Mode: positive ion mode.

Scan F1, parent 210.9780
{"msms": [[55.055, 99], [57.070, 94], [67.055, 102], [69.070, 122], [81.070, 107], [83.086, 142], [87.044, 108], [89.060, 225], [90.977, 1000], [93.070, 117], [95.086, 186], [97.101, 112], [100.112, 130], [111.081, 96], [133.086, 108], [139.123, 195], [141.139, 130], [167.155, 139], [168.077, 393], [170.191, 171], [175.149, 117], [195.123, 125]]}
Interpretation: Not annotated. RT 7.1 min.

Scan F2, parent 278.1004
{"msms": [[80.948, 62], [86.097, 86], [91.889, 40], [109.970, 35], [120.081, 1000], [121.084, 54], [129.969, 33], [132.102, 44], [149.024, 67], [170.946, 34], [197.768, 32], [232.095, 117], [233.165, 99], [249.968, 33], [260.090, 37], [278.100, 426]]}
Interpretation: Ion C12H17NNaO5+, likely [M+Na]+ of C12H17NO5; structure open. This ion alone may not settle the call. Confidence 0.70. RT 2.4 min.
Peak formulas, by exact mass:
- 86.097 C5H12N+ loss of C7H5NaO5
- 120.081 C8H10N+ loss of C4H7NaO5
- 132.102 C6H14NO2+ loss of C6H3NaO3
- 149.024 C8H5O3+ loss of C4H12NNaO2
- 232.095 C11H15NNaO3+ loss of CH2O2
- 278.100 precursor

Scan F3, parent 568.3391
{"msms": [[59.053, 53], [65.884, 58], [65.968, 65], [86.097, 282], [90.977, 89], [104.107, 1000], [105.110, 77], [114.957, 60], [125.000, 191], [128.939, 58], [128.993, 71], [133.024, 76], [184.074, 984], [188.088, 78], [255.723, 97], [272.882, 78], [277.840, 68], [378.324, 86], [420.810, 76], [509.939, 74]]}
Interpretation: Best ion formula, uncertain: C28H52NNaO7P+. This scan alone may not settle the call. Confidence 0.65. RT 5.1 min.
Peak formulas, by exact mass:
- 86.097 C5H12N+
- 104.107 C5H14NO+

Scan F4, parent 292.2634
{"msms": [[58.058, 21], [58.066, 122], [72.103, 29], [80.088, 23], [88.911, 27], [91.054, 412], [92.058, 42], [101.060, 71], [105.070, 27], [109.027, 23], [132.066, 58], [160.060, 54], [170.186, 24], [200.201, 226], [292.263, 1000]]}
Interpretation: Formula candidates: C19H34NO+, score 0.61. If right, neutral C19H33NO, [M+H]+. Assuming C19H34NO+: peaks explained: 200.201 C12H26NO+, 105.070 C8H9+, 91.054 C7H7+, 58.066 C3H8N+. RT 3.4 min.

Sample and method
Organism: Mus musculus
Acquired on: Q Exactive
This injection: material: feces; treatment: mono-colonized with Clostridium sporogenes
Data set: Mono-Colonized GF Reporter Mice
